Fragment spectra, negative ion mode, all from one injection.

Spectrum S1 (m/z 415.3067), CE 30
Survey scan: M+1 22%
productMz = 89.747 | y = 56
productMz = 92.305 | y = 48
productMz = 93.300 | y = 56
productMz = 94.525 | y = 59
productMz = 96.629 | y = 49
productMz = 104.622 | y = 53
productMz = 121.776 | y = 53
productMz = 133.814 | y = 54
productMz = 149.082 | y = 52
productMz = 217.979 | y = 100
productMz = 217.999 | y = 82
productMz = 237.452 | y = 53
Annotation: Ion formula probably C23H43O6-. Much of the strong signal is not assigned to this ion. Observed at 2.7 min.

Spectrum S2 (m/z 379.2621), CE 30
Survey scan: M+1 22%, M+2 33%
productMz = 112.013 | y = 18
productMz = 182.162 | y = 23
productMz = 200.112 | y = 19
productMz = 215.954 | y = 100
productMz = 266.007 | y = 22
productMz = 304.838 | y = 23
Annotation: Ion formula probably C24H36NaO2-. This ion alone may not settle the call. Much of the strong signal is not assigned to this ion. Observed at 3.0 min.

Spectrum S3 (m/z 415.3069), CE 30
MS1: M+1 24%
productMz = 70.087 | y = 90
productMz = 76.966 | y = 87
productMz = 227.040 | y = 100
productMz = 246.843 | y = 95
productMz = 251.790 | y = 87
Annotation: Ion formula probably C23H43O6-. Much of the strong signal is not assigned to this ion. Observed at 2.5 min.

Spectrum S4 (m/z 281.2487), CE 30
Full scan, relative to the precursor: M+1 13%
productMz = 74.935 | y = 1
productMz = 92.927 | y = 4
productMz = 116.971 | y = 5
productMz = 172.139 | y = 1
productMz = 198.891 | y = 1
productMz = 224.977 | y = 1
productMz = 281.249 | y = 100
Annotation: Reads as inorganic or metal-containing ion. Observed at 3.0 min.

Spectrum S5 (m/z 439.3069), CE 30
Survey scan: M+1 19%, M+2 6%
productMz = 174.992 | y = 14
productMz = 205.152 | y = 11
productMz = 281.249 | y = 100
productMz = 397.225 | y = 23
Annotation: The ion is C25H43O6-. This scan alone may not settle the call. Observed at 2.5 min.
Fragment ions: 281.249 C18H33O2-

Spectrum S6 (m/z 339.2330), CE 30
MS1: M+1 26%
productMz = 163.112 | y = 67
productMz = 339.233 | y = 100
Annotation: Tentatively 2,2`-Methylenebis(6-tert-butyl-p-cresol), Cc1cc(Cc2cc(C)cc(C(C)(C)C)c2O)c(O)c(C(C)(C)C)c1 or a related isomer (C23H32O2, [M-H]-). This scan alone may not settle the call. Observed at 2.5 min.
Candidates for C23H32O2 [M-H]-, with the chance of each: 2,2`-Methylenebis(6-tert-butyl-p-cresol), Cc1cc(Cc2cc(C)cc(C(C)(C)C)c2O)c(O)c(C(C)(C)C)c1: 0.37; none of these: 0.63
Fragment ions: 339.233 C23H31O2- precursor; 163.112 C11H15O-

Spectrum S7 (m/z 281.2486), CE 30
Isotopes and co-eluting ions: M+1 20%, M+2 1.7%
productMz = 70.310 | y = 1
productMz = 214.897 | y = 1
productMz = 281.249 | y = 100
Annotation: Ion formula probably C18H33O2-. This ion alone may not settle the call. Observed at 2.5 min.

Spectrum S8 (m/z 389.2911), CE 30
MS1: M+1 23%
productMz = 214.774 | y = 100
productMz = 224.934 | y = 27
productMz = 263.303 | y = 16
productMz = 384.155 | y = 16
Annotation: Ion formula probably C21H41O6-. This ion alone may not settle the call. Much of the strong signal is not assigned to this ion. Observed at 3.0 min.

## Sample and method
Sample origin: Homo sapiens
Acquired on: Thermo Q Exactive HF hybrid Orbitrap
Preparation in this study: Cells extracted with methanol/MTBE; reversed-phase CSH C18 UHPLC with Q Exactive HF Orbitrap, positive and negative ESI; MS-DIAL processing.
Sample metadata: genotype: HADHA knockout; material: iPSC-derived cardiomyocytes; treatment: fatty acid supplementation; mass range: lowmz; method: reversed phase C18, negative mode; time: 6 days
Project: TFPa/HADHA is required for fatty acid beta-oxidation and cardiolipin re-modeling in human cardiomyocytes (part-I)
